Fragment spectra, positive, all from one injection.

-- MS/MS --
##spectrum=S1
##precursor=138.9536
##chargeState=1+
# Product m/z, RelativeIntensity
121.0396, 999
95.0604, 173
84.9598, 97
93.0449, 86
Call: Reads as inorganic or metal-containing ion. A better scan would help confirm this. Confidence 0.78. Observed at 59 s.

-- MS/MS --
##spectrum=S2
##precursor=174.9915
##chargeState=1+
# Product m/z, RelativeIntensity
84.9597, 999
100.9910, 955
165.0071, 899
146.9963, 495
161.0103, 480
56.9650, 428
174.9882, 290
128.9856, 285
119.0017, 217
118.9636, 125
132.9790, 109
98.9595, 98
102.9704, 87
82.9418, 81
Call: Likely calcium adduct ion: CaC5H6NO2Na+. Confidence 0.59. Observed at 63 s.

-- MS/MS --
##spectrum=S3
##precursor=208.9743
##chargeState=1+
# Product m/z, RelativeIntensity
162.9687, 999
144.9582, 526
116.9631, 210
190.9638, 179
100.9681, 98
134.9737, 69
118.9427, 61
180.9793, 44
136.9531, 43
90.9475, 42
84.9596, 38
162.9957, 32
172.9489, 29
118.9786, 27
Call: Likely iron adduct ion: FeC5H8NO3Na+. Confidence 0.85. Observed at 63 s.

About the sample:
Organism: Mus musculus
Mass spectrometer: Q Exactive HF
Study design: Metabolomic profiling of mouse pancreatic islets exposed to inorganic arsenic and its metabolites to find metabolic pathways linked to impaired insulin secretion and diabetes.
Material: pancreatic islets
Dataset: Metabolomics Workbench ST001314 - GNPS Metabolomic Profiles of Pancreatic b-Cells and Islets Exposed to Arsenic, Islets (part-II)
